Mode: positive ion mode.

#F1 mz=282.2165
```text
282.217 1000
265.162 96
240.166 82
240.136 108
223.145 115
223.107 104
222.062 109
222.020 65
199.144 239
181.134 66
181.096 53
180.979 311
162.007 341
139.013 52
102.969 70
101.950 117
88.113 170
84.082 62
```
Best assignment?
Losses from the precursor: C3H9N to 223.145. Formula: undetermined. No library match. Observed at 13.6 min.

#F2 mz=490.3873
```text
490.388 1000 (C30H52NO4+ (precursor))
473.322 26
455.341 23
407.229 18
391.283 27 (C24H39O4+ loss of C6H13N)
371.237 18
149.025 17
102.129 24
100.113 540 (C6H14N+)
88.112 70 (C5H14N+)
83.087 44
```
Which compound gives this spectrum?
Ion C30H52NO4+, likely [M+H]+ of C30H51NO4; structure open. Observed at 14.8 min.

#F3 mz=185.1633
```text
185.165 1000 (C10H21N2O+ (precursor))
168.078 13
167.969 28
167.072 20
143.117 48
143.080 38
126.092 175 (C7H12NO+ loss of C3H9N)
125.961 19
125.069 19
108.082 32
102.111 27
101.108 59 (C5H13N2+ loss of C5H8O)
101.032 15
100.112 23 (C6H14N+ loss of C4H7NO)
84.082 461 (C5H10N+)
84.047 38
59.065 28
58.068 73
```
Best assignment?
Best ion formula, uncertain: C10H21N2O+. Observed at 15.0 min.

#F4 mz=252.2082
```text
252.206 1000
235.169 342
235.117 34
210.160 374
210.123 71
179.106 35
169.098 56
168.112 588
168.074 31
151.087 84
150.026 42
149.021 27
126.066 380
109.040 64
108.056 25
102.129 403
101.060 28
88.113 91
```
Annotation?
Low-mass fragments fit 102.129 C6H16N+, 88.113 C5H14N+. Formula: undetermined. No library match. Observed at 15.1 min.

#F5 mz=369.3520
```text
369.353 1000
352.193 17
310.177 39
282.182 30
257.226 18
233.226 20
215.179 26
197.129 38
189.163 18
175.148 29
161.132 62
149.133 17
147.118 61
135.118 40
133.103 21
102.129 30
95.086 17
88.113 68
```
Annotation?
Best ion formula, uncertain: C27H45+. Observed at 15.2 min.

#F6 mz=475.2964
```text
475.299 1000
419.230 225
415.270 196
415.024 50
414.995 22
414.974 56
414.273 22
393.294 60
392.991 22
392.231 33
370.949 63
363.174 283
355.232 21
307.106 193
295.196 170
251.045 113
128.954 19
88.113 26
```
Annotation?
Best ion formula, uncertain: C28H44O4P+. This spectrum alone may not be enough to confirm it. Observed at 15.7 min.

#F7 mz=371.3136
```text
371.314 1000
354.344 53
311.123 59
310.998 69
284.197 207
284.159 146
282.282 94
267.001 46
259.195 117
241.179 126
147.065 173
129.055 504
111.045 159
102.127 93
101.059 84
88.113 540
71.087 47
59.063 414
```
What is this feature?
Best ion formula, uncertain: C22H43O4+. This scan alone may not settle the call. Observed at 15.8 min.

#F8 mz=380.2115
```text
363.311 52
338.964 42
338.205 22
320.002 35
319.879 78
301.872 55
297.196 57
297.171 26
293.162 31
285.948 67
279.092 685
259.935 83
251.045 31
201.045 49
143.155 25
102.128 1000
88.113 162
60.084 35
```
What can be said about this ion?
Low-mass fragments fit 102.128 C6H16N+, 88.113 C5H14N+. Formula candidates: C26H26N3+ 0.50. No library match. Observed at 15.9 min.

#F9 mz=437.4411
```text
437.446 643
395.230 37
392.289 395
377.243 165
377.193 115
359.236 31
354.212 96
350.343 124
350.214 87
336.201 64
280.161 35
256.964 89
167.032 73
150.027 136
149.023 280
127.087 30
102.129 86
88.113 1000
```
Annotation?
Low-mass fragments fit 102.129 C6H16N+, 88.113 C5H14N+. Formula: undetermined. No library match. Observed at 16.0 min.

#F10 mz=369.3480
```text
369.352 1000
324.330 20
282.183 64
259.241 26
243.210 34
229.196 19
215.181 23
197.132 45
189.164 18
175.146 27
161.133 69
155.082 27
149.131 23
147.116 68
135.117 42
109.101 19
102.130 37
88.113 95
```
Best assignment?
Low-mass fragments fit 161.133 C12H17+, 135.117 C10H15+, 109.101 C8H13+, 88.113 C5H14N+. Formula: undetermined. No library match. Observed at 16.0 min.

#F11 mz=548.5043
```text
548.504 908 (C35H66NO3+ (precursor))
531.473 156
489.250 80
475.414 1000 (C31H55O3+ loss of C4H11N)
419.352 910 (C27H47O3+)
317.109 28
219.174 21
205.125 37
167.070 208 (C9H11O3+)
163.113 59 (C11H15O+)
149.060 404 (C9H9O2+)
107.049 189 (C7H7O+)
102.130 48
88.113 34
```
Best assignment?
Likely Irganox 1076, CCCCCCCCCCCCCCCCCCOC(=O)CCc1cc(C(C)(C)C)c(O)c(C(C)(C)C)c1 or a close isomer (C35H62O3, [M+NH4]+). Class: Fatty Acyls. Observed at 16.4 min.
Candidates for C35H62O3 [M+NH4]+, with the chance of each: Irganox 1076, CCCCCCCCCCCCCCCCCCOC(=O)CCc1cc(C(C)(C)C)c(O)c(C(C)(C)C)c1, p=0.43 | octadecyl 3-(2,3-ditert-butyl-4-hydroxyphenyl)propanoate, CCCCCCCCCCCCCCCCCCOC(=O)CCc1ccc(O)c(C(C)(C)C)c1C(C)(C)C, p=0.03 | none of these, p=0.54

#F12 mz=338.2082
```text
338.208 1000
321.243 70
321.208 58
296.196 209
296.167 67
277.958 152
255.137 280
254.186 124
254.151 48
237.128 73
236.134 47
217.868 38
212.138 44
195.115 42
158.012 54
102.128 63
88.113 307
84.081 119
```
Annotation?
Low-mass fragments fit 102.128 C6H16N+, 88.113 C5H14N+, 84.081 C5H10N+. Often a marker: 84.081 (lysine or pipecolate immonium); isomers are possible. Formula: undetermined. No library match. Observed at 16.6 min.

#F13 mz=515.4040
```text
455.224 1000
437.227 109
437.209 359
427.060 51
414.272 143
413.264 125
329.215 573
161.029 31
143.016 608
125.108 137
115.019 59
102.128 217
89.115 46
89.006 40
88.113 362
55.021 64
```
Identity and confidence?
Low-mass fragments fit 125.108 C7H13N2+, 102.128 C6H16N+, 88.113 C5H14N+. Formula: undetermined. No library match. Observed at 16.9 min.

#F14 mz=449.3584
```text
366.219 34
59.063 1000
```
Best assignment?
Best ion formula, uncertain: C26H50NaO4+. Another ion of the same compound would help confirm this. Observed at 17.1 min.

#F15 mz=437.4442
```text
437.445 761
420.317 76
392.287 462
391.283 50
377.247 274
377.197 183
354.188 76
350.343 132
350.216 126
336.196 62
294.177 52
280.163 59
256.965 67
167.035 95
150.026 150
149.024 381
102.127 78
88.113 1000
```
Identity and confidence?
Low-mass fragments fit 102.127 C6H16N+, 88.113 C5H14N+. Formula: undetermined. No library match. Observed at 17.3 min.

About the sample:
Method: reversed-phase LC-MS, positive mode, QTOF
Run type: pooled QC
Title: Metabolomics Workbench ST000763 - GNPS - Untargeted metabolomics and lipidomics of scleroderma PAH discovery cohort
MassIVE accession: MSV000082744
